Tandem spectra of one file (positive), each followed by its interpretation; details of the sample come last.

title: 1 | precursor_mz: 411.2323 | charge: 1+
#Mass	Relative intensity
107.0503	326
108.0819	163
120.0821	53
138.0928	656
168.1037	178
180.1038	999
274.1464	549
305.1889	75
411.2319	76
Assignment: Likely formula C24H30N2O4 ([M+H]+, ion C24H31N2O4+). A better scan would help confirm this. Estimated probability 0.81. It comes off at 4.3 min.
Annotated peaks: m/z 411.2319 C24H31N2O4+ (precursor); m/z 274.1464 C16H20NO3+; m/z 180.1038 C10H14NO2+; m/z 168.1037 C9H14NO2+; m/z 138.0928 C8H12NO+; m/z 120.0821 C8H10N+; m/z 108.0819 C7H10N+; m/z 107.0503 C7H7O+

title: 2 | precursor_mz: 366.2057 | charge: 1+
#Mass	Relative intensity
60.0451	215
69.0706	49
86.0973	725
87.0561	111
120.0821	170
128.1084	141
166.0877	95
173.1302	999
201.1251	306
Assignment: Tentatively Ser-Leu-Phe, CC(C)CC(NC(=O)C(N)CO)C(=O)NC(Cc1ccccc1)C(=O)O or a related isomer (C18H27N3O5, [M+H]+). A better scan would help confirm this. Estimated probability 0.51. It comes off at 4.3 min.
Ranked candidates for C18H27N3O5 [M+H]+: Ser-Ile-Phe, CCC(C)C(NC(=O)C(N)CO)C(=O)NC(Cc1ccccc1)C(=O)O (0.19); Ser-Leu-Phe, CC(C)CC(NC(=O)C(N)CO)C(=O)NC(Cc1ccccc1)C(=O)O (0.10); something else (0.71)
Annotated peaks: m/z 201.1251 C9H17N2O3+; m/z 173.1302 C8H17N2O2+; m/z 166.0877 C9H12NO2+; m/z 128.1084 C7H14NO+; m/z 120.0821 C8H10N+; m/z 87.0561 C3H7N2O+; m/z 86.0973 C5H12N+; m/z 69.0706 C5H9+; m/z 60.0451 C2H6NO+

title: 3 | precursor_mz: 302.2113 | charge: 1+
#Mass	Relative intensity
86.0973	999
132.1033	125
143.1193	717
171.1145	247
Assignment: Ion formula probably C14H28N3O4+. A better scan would help confirm this. Estimated probability 0.73. It comes off at 4.2 min.
Ranked candidates for C14H27N3O4 [M+H]+: CC(C)CC(N)C(=O)NCC(=O)NC(CC(C)C)C(=O)O (0.05); Gly-Leu-Leu, CC(C)CC(NC(=O)C(CC(C)C)NC(=O)CN)C(=O)O (0.04); Gly-Leu-Ile, CCC(C)C(NC(=O)C(CC(C)C)NC(=O)CN)C(=O)O (0.04); something else (0.87)
Annotated peaks: m/z 171.1145 C8H15N2O2+; m/z 143.1193 C7H15N2O+; m/z 132.1033 C6H14NO2+; m/z 86.0973 C5H12N+

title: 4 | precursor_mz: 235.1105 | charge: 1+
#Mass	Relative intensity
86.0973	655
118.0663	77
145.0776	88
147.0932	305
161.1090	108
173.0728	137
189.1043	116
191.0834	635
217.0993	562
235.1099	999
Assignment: Composition C12H15N2O3+; not identified further. A better scan would help confirm this. Estimated probability 0.96. It comes off at 4.3 min.
Annotated peaks: m/z 235.1099 C12H15N2O3+ (precursor); m/z 217.0993 C12H13N2O2+ loss of H2O; m/z 191.0834 C10H11N2O2+ loss of C2H4O; m/z 189.1043 C11H13N2O+ loss of CH2O2; m/z 173.0728 C10H9N2O+ loss of C2H6O2; m/z 161.1090 C10H13N2+ loss of C2H2O3; m/z 147.0932 C9H11N2+ loss of C3H4O3; m/z 145.0776 C9H9N2+ loss of C3H6O3; m/z 118.0663 C8H8N+

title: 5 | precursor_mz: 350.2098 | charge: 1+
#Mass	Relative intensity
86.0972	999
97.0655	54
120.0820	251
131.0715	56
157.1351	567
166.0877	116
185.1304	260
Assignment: Tentatively Ala-Leu-Phe, CC(C)CC(NC(=O)C(C)N)C(=O)NC(Cc1ccccc1)C(=O)O or a related isomer (C18H27N3O4, [M+H]+). Likely class: Polypeptides. A better scan would help confirm this. Estimated probability 0.52. It comes off at 4.4 min.
Ranked candidates for C18H27N3O4 [M+H]+: Ala-Leu-Phe, CC(C)CC(NC(=O)C(C)N)C(=O)NC(Cc1ccccc1)C(=O)O (0.36); Ala-Ile-Phe, CCC(C)C(NC(=O)C(C)N)C(=O)NC(Cc1ccccc1)C(=O)O (0.04); Ala-Phe-Leu, CC(C)CC(NC(=O)C(Cc1ccccc1)NC(=O)C(C)N)C(=O)O (0.03); something else (0.57)
Annotated peaks: m/z 185.1304 C9H17N2O2+; m/z 166.0877 C9H12NO2+; m/z 157.1351 C8H17N2O+; m/z 131.0715 C6H11O3+; m/z 120.0820 C8H10N+; m/z 97.0655 C6H9O+; m/z 86.0972 C5H12N+

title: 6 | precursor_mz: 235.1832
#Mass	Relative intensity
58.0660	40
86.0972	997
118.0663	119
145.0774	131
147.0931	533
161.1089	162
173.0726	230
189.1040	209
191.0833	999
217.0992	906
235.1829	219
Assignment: Likely formula C14H22N2O ([M+H]+, ion C14H23N2O+). It comes off at 4.3 min.

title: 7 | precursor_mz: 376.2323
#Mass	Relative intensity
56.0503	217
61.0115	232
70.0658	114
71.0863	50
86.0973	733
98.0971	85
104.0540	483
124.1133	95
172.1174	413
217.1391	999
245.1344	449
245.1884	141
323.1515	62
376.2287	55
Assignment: Ion formula probably C17H34N3O4S+. A better scan would help confirm this. Estimated probability 0.78. It comes off at 4.5 min.
Annotated peaks: m/z 376.2287 C17H34N3O4S+ (precursor); m/z 245.1884 C12H25N2O3+; m/z 217.1391 C10H21N2OS+; m/z 172.1174 C9H18NS+; m/z 124.1133 C8H14N+; m/z 104.0540 C4H10NS+; m/z 98.0971 C6H12N+; m/z 86.0973 C5H12N+; m/z 71.0863 C5H11+; m/z 70.0658 C4H8N+; m/z 61.0115 C2H5S+; m/z 56.0503 C3H6N+

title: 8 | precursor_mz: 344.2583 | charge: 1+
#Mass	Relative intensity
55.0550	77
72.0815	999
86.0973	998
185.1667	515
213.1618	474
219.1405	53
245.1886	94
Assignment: Likely formula C17H33N3O4 ([M+H]+, ion C17H34N3O4+). Likely class: Polypeptides. A better scan would help confirm this. Estimated probability 0.84. It comes off at 4.3 min.
Annotated peaks: m/z 245.1886 C12H25N2O3+ loss of C5H9NO; m/z 219.1405 C14H19O2+; m/z 213.1618 C11H21N2O2+; m/z 185.1667 C10H21N2O+; m/z 86.0973 C5H12N+; m/z 72.0815 C4H10N+; m/z 55.0550 C4H7+

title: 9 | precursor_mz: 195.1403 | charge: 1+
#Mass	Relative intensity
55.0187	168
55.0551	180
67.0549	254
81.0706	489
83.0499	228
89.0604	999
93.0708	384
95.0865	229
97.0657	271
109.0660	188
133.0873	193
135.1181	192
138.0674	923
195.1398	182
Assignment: Ion formula probably C12H19O2+. A better scan would help confirm this. Estimated probability 0.74. It comes off at 4.2 min.
Annotated peaks: m/z 195.1398 C12H19O2+ (precursor); m/z 135.1181 C10H15+ loss of C2H4O2; m/z 109.0660 C7H9O+ loss of C5H10O; m/z 97.0657 C6H9O+ loss of C6H10O; m/z 95.0865 C7H11+; m/z 93.0708 C7H9+; m/z 83.0499 C5H7O+; m/z 81.0706 C6H9+; m/z 67.0549 C5H7+; m/z 55.0551 C4H7+; m/z 55.0187 C3H3O+

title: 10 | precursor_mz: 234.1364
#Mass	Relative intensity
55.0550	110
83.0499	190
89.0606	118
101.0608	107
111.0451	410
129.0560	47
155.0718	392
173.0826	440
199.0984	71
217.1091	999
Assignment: [M+NH4]+ of C10H16O5; best candidate, uncertain: Lactone G (AA-DEG), O=C1CCCCC(=O)OCCOCCO1. A better scan would help confirm this. Estimated probability 0.66. It comes off at 4.5 min.
Ranked candidates for C10H16O5 [M+NH4]+: Lactone G (AA-DEG), O=C1CCCCC(=O)OCCOCCO1 (0.66); something else (0.34)
Annotated peaks: m/z 217.1091 C10H17O5+ loss of NH3; m/z 199.0984 C10H15O4+ loss of H2O + NH3; m/z 173.0826 C8H13O4+ loss of C2H7NO; m/z 155.0718 C8H11O3+ loss of C2H9NO2; m/z 129.0560 C6H9O3+; m/z 111.0451 C6H7O2+; m/z 101.0608 C5H9O2+; m/z 89.0606 C4H9O2+; m/z 83.0499 C5H7O+; m/z 55.0550 C4H7+

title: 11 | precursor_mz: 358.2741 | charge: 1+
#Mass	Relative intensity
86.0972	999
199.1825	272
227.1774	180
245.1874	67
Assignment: Likely formula C18H35N3O4 ([M+H]+, ion C18H36N3O4+). Estimated probability 0.98. It comes off at 4.5 min.
Ranked candidates for C18H35N3O4 [M+H]+: Leu-leu-leu, CC(C)CC(N)C(=O)NC(CC(C)C)C(=O)NC(CC(C)C)C(=O)O (0.15); Ile-Ile-Ile, CCC(C)C(N)C(=O)NC(C(=O)NC(C(=O)O)C(C)CC)C(C)CC (0.04); something else (0.81)
Annotated peaks: m/z 245.1874 C12H25N2O3+; m/z 227.1774 C12H23N2O2+; m/z 199.1825 C11H23N2O+; m/z 86.0972 C5H12N+

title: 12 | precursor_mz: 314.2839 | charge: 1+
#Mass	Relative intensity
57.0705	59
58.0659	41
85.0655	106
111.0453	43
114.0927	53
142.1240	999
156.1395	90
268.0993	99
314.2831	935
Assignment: Likely formula C17H35N3O2 ([M+H]+, ion C17H36N3O2+). A better scan would help confirm this. Estimated probability 0.77. It comes off at 4.4 min.
Annotated peaks: m/z 314.2831 C17H36N3O2+ (precursor); m/z 156.1395 C9H18NO+; m/z 142.1240 C8H16NO+; m/z 114.0927 C6H12NO+; m/z 111.0453 C6H7O2+; m/z 85.0655 C5H9O+; m/z 58.0659 C3H8N+; m/z 57.0705 C4H9+

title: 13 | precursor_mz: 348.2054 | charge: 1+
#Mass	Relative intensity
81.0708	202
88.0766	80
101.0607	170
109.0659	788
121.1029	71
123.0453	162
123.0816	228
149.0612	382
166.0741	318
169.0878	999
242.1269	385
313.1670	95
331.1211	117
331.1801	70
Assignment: Composition C16H30NO7+; not identified further. A better scan would help confirm this. Estimated probability 0.90. It comes off at 4.2 min.
Annotated peaks: m/z 313.1670 C16H25O6+ loss of H2O + NH3; m/z 242.1269 C8H20NO7+; m/z 169.0878 C9H13O3+; m/z 149.0612 C9H9O2+; m/z 123.0816 C8H11O+; m/z 123.0453 C7H7O2+; m/z 121.1029 C9H13+; m/z 109.0659 C7H9O+; m/z 101.0607 C5H9O2+; m/z 81.0708 C6H9+

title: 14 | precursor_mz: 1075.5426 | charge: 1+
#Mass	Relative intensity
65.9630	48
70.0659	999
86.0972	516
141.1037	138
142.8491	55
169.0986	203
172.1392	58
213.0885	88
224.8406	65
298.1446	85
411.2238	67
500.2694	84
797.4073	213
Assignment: Ion formula probably C49H75N10O17+. A better scan would help confirm this. Estimated probability 0.72. It comes off at 4.3 min.
Annotated peaks: m/z 169.0986 C8H13N2O2+; m/z 141.1037 C7H13N2O+; m/z 86.0972 C5H12N+; m/z 70.0659 C4H8N+

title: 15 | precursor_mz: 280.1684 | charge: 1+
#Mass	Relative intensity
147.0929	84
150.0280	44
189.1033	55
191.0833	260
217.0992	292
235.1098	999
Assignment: Ion formula probably C14H22N3O3+. A better scan would help confirm this. Estimated probability 0.79. It comes off at 4.3 min.
Annotated peaks: m/z 235.1098 C12H15N2O3+ loss of C2H7N; m/z 217.0992 C12H13N2O2+ loss of C2H9NO; m/z 191.0833 C10H11N2O2+ loss of C4H11NO; m/z 189.1033 C11H13N2O+ loss of C3H9NO2; m/z 147.0929 C9H11N2+

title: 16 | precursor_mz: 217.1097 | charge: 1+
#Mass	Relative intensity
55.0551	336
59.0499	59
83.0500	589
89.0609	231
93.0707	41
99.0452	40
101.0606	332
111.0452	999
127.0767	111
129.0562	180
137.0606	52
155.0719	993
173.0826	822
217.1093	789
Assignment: Likely formula C10H16O5 ([M+H]+, ion C10H17O5+). A better scan would help confirm this. Estimated probability 0.72. It comes off at 4.5 min.
Ranked candidates for C10H16O5 [M+H]+: Lactone G (AA-DEG), O=C1CCCCC(=O)OCCOCCO1 (0.45); something else (0.55)
Annotated peaks: m/z 217.1093 C10H17O5+ (precursor); m/z 173.0826 C8H13O4+ loss of C2H4O; m/z 155.0719 C8H11O3+ loss of C2H6O2; m/z 137.0606 C8H9O2+ loss of C2H8O3; m/z 129.0562 C6H9O3+ loss of C4H8O2; m/z 127.0767 C7H11O2+ loss of C3H6O3; m/z 111.0452 C6H7O2+; m/z 101.0606 C5H9O2+; m/z 99.0452 C5H7O2+; m/z 93.0707 C7H9+; m/z 89.0609 C4H9O2+; m/z 83.0500 C5H7O+; m/z 59.0499 C3H7O+; m/z 55.0551 C4H7+

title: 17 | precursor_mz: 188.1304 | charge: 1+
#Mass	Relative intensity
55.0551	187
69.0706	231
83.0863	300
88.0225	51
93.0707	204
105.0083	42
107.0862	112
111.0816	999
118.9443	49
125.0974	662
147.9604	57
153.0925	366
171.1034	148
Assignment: Ion formula probably C9H18NO3+. A better scan would help confirm this. Estimated probability 0.67. It comes off at 4.4 min.
Annotated peaks: m/z 171.1034 C9H15O3+ loss of NH3; m/z 153.0925 C9H13O2+ loss of H2O + NH3; m/z 125.0974 C8H13O+ loss of CH5NO2; m/z 111.0816 C7H11O+ loss of C2H7NO2; m/z 107.0862 C8H11+ loss of CH7NO3; m/z 93.0707 C7H9+ loss of C2H9NO3; m/z 83.0863 C6H11+; m/z 69.0706 C5H9+; m/z 55.0551 C4H7+

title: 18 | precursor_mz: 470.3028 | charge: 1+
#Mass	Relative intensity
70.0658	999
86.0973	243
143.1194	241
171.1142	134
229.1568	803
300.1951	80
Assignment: Likely formula C22H39N5O6 ([M+H]+, ion C22H40N5O6+). A better scan would help confirm this. Estimated probability 0.78. It comes off at 4.3 min.
Annotated peaks: m/z 171.1142 C8H15N2O2+; m/z 143.1194 C7H15N2O+; m/z 86.0973 C5H12N+; m/z 70.0658 C4H8N+

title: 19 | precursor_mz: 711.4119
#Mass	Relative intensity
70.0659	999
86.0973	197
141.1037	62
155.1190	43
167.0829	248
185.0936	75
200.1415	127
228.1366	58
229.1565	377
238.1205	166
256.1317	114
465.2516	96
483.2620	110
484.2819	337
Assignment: By mass alone: 86.0973 C5H12N+, 70.0659 C4H8N+. No formula scored well. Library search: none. It comes off at 4.3 min.

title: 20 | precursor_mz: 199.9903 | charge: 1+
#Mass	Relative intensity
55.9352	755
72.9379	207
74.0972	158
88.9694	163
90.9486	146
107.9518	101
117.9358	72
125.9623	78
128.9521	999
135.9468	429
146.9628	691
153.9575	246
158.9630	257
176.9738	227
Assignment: Reads as inorganic or metal-containing ion. Estimated probability 0.80. It comes off at 4.4 min.

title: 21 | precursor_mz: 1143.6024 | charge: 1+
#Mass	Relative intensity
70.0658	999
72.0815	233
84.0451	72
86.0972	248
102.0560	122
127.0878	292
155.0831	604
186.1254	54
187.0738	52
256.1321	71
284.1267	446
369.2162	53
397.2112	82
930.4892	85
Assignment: By mass alone: 102.0560 C4H8NO2+, 86.0972 C5H12N+, 84.0451 C4H6NO+, 72.0815 C4H10N+, 70.0658 C4H8N+. No formula scored well. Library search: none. It comes off at 4.4 min.

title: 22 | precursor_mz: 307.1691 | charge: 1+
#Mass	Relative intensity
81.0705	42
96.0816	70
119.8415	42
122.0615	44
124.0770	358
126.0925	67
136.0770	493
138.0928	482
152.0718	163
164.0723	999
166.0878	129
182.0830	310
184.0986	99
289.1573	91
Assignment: Ion formula probably C16H23N2O4+. A better scan would help confirm this. Estimated probability 0.67. It comes off at 4.5 min.
Annotated peaks: m/z 289.1573 C16H21N2O3+ loss of H2O; m/z 184.0986 C9H14NO3+; m/z 182.0830 C9H12NO3+; m/z 166.0878 C9H12NO2+; m/z 164.0723 C9H10NO2+; m/z 152.0718 C8H10NO2+; m/z 138.0928 C8H12NO+; m/z 136.0770 C8H10NO+; m/z 126.0925 C7H12NO+; m/z 124.0770 C7H10NO+; m/z 122.0615 C7H8NO+; m/z 96.0816 C6H10N+; m/z 81.0705 C6H9+

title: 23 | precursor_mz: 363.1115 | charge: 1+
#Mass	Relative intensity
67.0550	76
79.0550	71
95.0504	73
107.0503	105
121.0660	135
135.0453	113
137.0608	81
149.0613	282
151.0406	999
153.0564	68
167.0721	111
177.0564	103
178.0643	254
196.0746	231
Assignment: Likely formula C18H18O8 ([M+H]+, ion C18H19O8+). Estimated probability 0.86. It comes off at 4.4 min.
Ranked candidates for C18H18O8 [M+H]+: COc1cc(C(=O)C(CO)Oc2ccc(C(=O)O)cc2OC)ccc1O (in silico) (0.18); something else (0.82)
Annotated peaks: m/z 177.0564 C10H9O3+; m/z 167.0721 C9H11O3+; m/z 153.0564 C8H9O3+; m/z 151.0406 C8H7O3+; m/z 149.0613 C9H9O2+; m/z 137.0608 C8H9O2+; m/z 135.0453 C8H7O2+; m/z 121.0660 C8H9O+; m/z 107.0503 C7H7O+; m/z 95.0504 C6H7O+; m/z 79.0550 C6H7+; m/z 67.0550 C5H7+

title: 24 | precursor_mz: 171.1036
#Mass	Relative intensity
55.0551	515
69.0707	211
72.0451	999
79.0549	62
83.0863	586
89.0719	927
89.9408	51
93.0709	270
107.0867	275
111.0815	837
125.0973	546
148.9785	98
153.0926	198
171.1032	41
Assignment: Likely formula C9H14O3 ([M+H]+, ion C9H15O3+). A better scan would help confirm this. Estimated probability 0.75. It comes off at 4.4 min.
Annotated peaks: m/z 171.1032 C9H15O3+ (precursor); m/z 153.0926 C9H13O2+ loss of H2O; m/z 125.0973 C8H13O+ loss of CH2O2; m/z 111.0815 C7H11O+ loss of C2H4O2; m/z 107.0867 C8H11+ loss of CH2O2 + H2O; m/z 93.0709 C7H9+ loss of C2H6O3; m/z 83.0863 C6H11+ loss of C3H4O3; m/z 79.0549 C6H7+ loss of C3H8O3; m/z 69.0707 C5H9+; m/z 55.0551 C4H7+

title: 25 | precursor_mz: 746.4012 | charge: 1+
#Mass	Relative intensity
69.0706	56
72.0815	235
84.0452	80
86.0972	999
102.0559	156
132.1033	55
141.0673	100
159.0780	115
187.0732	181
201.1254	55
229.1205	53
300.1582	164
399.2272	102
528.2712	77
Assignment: Likely formula C32H55N7O13 ([M+H]+, ion C32H56N7O13+). A better scan would help confirm this. Estimated probability 0.79. It comes off at 4.2 min.
Annotated peaks: m/z 201.1254 C9H17N2O3+; m/z 159.0780 C6H11N2O3+; m/z 141.0673 C6H9N2O2+; m/z 132.1033 C6H14NO2+; m/z 102.0559 C4H8NO2+; m/z 86.0972 C5H12N+; m/z 84.0452 C4H6NO+; m/z 72.0815 C4H10N+; m/z 69.0706 C5H9+

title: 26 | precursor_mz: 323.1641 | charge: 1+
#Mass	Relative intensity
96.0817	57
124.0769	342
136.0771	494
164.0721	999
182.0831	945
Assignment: Ion formula probably C16H23N2O5+. Estimated probability 0.51. It comes off at 4.3 min.
Annotated peaks: m/z 182.0831 C9H12NO3+; m/z 164.0721 C9H10NO2+; m/z 136.0771 C8H10NO+; m/z 124.0769 C7H10NO+; m/z 96.0817 C6H10N+

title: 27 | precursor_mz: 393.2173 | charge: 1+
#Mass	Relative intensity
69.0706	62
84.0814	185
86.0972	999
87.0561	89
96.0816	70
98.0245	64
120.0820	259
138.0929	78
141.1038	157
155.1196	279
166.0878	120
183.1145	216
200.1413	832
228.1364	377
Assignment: Tentatively Asn-Ile-Phe, CCC(C)C(NC(=O)C(N)CC(N)=O)C(=O)NC(Cc1ccccc1)C(=O)O or a related isomer (C19H28N4O5, [M+H]+). Likely class: Polypeptides. Estimated probability 0.52. It comes off at 4.3 min.
Ranked candidates for C19H28N4O5 [M+H]+: Asn-Ile-Phe, CCC(C)C(NC(=O)C(N)CC(N)=O)C(=O)NC(Cc1ccccc1)C(=O)O (0.10); Asn-Leu-Phe, CC(C)CC(NC(=O)C(N)CC(N)=O)C(=O)NC(Cc1ccccc1)C(=O)O (0.08); something else (0.82)
Annotated peaks: m/z 183.1145 C9H15N2O2+; m/z 166.0878 C9H12NO2+; m/z 155.1196 C8H15N2O+; m/z 141.1038 C7H13N2O+; m/z 138.0929 C8H12NO+; m/z 120.0820 C8H10N+; m/z 98.0245 C4H4NO2+; m/z 96.0816 C6H10N+; m/z 87.0561 C3H7N2O+; m/z 86.0972 C5H12N+; m/z 84.0814 C5H10N+; m/z 69.0706 C5H9+

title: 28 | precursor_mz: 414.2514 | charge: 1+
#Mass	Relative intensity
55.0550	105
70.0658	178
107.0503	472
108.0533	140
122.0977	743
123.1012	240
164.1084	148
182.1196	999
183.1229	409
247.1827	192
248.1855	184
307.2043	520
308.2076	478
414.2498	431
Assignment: By mass alone: 122.0977 C8H12N+, 70.0658 C4H8N+, 55.0550 C4H7+. No formula scored well. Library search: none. It comes off at 4.4 min.

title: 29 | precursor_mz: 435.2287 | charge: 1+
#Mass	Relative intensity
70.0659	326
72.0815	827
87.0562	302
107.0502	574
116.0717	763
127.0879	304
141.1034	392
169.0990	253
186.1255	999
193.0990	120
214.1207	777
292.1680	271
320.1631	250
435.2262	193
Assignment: Likely formula C21H30N4O6 ([M+H]+, ion C21H31N4O6+). Likely class: Carboxylic acids and derivatives. A better scan would help confirm this. Estimated probability 0.90. It comes off at 4.2 min.
Annotated peaks: m/z 435.2262 C21H31N4O6+ (precursor); m/z 320.1631 C16H22N3O4+; m/z 193.0990 C10H13N2O2+; m/z 169.0990 C8H13N2O2+; m/z 141.1034 C7H13N2O+; m/z 127.0879 C6H11N2O+; m/z 116.0717 C5H10NO2+; m/z 107.0502 C7H7O+; m/z 87.0562 C3H7N2O+; m/z 72.0815 C4H10N+; m/z 70.0659 C4H8N+

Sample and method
Sample origin: Mus musculus
Mass spectrometer: Q Exactive
Project: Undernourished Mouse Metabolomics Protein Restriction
